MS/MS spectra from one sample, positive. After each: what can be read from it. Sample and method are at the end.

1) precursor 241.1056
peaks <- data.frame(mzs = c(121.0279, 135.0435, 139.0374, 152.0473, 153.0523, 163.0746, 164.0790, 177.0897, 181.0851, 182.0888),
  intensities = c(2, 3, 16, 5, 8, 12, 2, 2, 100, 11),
  assignment = c(NA, NA, "C7H7O3+", NA, "C8H9O3+ (loss of C4H8O2)", "C10H11O2+ (loss of C2H6O3)", NA, NA, "C10H13O3+ (loss of C2H4O2)", NA))
Tentatively CMPF, CCCc1oc(CCC(=O)O)c(C(=O)O)c1C (C12H16O5, [M+H]+). Class: Fatty Acyls. Observed at 280 s.
Ranked candidates for C12H16O5 [M+H]+: CMPF, CCCc1oc(CCC(=O)O)c(C(=O)O)c1C: 0.68 | 3-methyl-5-carboxypropyl-2-furanpropanoic acid, Cc1cc(CCCC(=O)O)oc1CCC(=O)O: 0.04 | none of these: 0.28

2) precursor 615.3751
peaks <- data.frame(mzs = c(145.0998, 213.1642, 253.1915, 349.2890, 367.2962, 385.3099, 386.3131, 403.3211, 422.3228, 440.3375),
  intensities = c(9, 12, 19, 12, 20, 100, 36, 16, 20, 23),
  assignment = c("C11H13+", "C16H21+", "C19H25+", "C19H41O5+", NA, "C26H41O2+", NA, "C26H43O3+", NA, NA))
Ion C32H55O11+, likely [M+H]+ of C32H54O11; structure open. Observed at 286 s.

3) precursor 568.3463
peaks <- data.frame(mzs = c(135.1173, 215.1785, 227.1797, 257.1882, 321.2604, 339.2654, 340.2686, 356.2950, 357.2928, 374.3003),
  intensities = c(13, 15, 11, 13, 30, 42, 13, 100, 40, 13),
  assignment = c("C10H15+", "C16H23+", "C17H23+", "C18H25O+", "C17H37O5+", "C24H35O+", NA, "C24H38NO+", NA, NA))
Ion C30H50NO9+, likely [M+H]+ of C30H49NO9; structure open. Class: Steroids and steroid derivatives. Observed at 294 s.
Ranked candidates for C30H49NO9 [M+H]+: CC(CCC(N)=O)C1CCC2C3CCC4CC(OC5OC(C(=O)O)C(O)C(O)C5O)CCC4(C)C3CC(O)C12C (in silico): 0.12 | CC(CCC(=O)OC1OC(C(=O)O)C(O)C(O)C1O)C1CCC2C3CCC4CC(N)CCC4(C)C3CC(O)C12C (in silico): 0.03 | none of these: 0.85

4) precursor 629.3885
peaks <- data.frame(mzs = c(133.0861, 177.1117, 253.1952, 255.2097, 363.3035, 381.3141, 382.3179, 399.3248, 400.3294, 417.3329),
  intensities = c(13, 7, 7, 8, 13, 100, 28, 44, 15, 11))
Ion C33H57O11+, likely [M+H]+ of C33H56O11; structure open. Much of the strong signal is not assigned to this ion. Observed at 296 s.

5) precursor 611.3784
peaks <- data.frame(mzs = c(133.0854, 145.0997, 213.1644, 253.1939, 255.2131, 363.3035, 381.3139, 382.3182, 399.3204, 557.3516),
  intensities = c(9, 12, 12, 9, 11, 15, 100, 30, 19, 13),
  assignment = c("C6H13O3+", "C11H13+", "C16H21+", "C19H25+", NA, NA, "C27H41O+", NA, "C27H43O2+", NA))
Tentative composition C33H55O10+. Class: Steroids and steroid derivatives. A better scan would help confirm this. Observed at 296 s.

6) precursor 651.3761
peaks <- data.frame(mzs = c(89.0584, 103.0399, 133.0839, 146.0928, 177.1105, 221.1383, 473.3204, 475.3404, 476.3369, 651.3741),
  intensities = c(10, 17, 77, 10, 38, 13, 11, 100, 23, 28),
  assignment = c("C4H9O2+", "C4H7O3+", "C6H13O3+", NA, "C8H17O4+", "C10H21O5+", NA, NA, NA, "C33H56NaO11+ (precursor)"))
Ion C33H56NaO11+, likely [M+Na]+ of C33H56O11; structure open. Class: Steroids and steroid derivatives. A better scan would help confirm this. Observed at 298 s.

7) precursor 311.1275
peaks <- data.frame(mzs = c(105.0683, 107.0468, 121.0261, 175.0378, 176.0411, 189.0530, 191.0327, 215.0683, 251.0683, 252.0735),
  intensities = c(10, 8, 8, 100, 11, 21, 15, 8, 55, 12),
  assignment = c("C8H9+", "C7H7O+", "C7H5O2+", "C10H7O3+", NA, "C11H9O3+", "C10H7O4+", "C13H11O3+ (loss of C6H8O)", "C16H11O3+ (*C(c1ccccc1)c1c(O)c2ccccc2oc1=O)", NA))
Likely S,R-Warfarin alcohol, CC(O)CC(c1ccccc1)c1c(O)c2ccccc2oc1=O (C19H18O4, [M+H]+). Observed at 302 s.
Ranked candidates for C19H18O4 [M+H]+: S,R-Warfarin alcohol, CC(O)CC(c1ccccc1)c1c(O)c2ccccc2oc1=O: 0.82 | none of these: 0.18

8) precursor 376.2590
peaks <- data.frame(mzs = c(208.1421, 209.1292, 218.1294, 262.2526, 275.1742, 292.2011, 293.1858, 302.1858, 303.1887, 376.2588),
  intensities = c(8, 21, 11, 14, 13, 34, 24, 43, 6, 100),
  assignment = c("C11H18N3O+", "C11H17N2O2+", NA, "C18H32N+", "C16H23N2O2+", NA, NA, "C17H24N3O2+ (loss of C4H10O)", NA, "C21H34N3O3+ (precursor)"))
Tentatively CC(C)(C)C(=O)Nc1cc(NC(=O)C(C)(C)C)cc(NC(=O)C(C)(C)C)c1 (C21H33N3O3, [M+H]+). Class: Benzene and substituted derivatives. Observed at 327 s.
Ranked candidates for C21H33N3O3 [M+H]+: CC(C)(C)C(=O)Nc1cc(NC(=O)C(C)(C)C)cc(NC(=O)C(C)(C)C)c1: 0.69 | none of these: 0.31

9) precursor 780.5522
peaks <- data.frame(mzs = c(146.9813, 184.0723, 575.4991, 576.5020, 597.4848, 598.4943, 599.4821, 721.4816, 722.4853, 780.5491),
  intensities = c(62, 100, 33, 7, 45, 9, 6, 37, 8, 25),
  assignment = c("C2H5NaO4P+", NA, NA, NA, NA, NA, NA, "C39H71NaO8P+ (loss of C3H9N)", NA, "C42H80NNaO8P+ (precursor)"))
Tentative composition C42H80NNaO8P+. Class: Glycerophospholipids. Observed at 360 s.

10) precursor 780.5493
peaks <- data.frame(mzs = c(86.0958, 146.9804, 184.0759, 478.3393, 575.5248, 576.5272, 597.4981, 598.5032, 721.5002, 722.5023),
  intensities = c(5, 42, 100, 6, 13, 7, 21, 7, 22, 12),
  assignment = c("C5H12N+", NA, "C12H10NO+", NA, NA, NA, NA, NA, NA, "C41H73NO7P+ (loss of C3H6O)"))
Ion C44H79NO8P+, likely [M+H]+ of C44H78NO8P; structure open. Class: Glycerophospholipids. Observed at 365 s.

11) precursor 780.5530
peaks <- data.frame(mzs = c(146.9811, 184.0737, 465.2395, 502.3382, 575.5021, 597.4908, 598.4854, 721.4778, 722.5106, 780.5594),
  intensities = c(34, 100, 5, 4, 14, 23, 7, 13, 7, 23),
  assignment = c("C2H5NaO4P+", NA, NA, NA, NA, NA, NA, "C39H71NaO8P+ (loss of C3H9N)", NA, NA))
Tentative composition C42H80NNaO8P+. Class: Glycerophospholipids. Observed at 366 s.

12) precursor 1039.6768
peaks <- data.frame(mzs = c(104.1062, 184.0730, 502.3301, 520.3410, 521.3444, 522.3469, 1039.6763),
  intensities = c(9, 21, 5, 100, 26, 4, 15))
Tentative composition C52H101N2O14P2+. Much of the strong signal is not assigned to this ion. Observed at 380 s.

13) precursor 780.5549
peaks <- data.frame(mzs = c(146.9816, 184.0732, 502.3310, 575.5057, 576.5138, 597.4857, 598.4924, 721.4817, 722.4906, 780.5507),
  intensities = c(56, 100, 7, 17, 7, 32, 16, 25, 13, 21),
  assignment = c("C4H4O4P+", NA, NA, "C37H67O4+", NA, NA, NA, "C41H70O8P+ (loss of C3H9N)", NA, "C44H79NO8P+ (precursor)"))
A weak lead: PC 36:5, C44H78NO8P, [M+H]+. Observed at 384 s.

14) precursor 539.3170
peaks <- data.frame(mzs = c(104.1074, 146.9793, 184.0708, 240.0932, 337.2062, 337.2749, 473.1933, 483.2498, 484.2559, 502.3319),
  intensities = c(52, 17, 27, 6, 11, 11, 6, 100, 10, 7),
  assignment = c("C5H14NO+", NA, NA, NA, NA, NA, NA, NA, NA, "C26H49NO6P+ (loss of NNa)"))
Ion C26H49N2NaO6P+, likely [M+Na]+ of C26H49N2O6P; structure open. This ion alone may not settle the call. Observed at 384 s.

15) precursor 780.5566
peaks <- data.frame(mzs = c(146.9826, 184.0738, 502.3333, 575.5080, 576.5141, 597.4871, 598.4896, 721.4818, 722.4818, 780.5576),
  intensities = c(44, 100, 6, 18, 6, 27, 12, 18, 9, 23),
  assignment = c(NA, NA, NA, NA, NA, NA, NA, "C39H71NaO8P+ (loss of C3H9N)", NA, NA))
Tentative composition C42H80NNaO8P+. Class: Glycerophospholipids. Observed at 387 s.

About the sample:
Sample origin: Homo sapiens
Acquired on: maXis
Material: plasma
Dataset: S aureus infection biomarkers
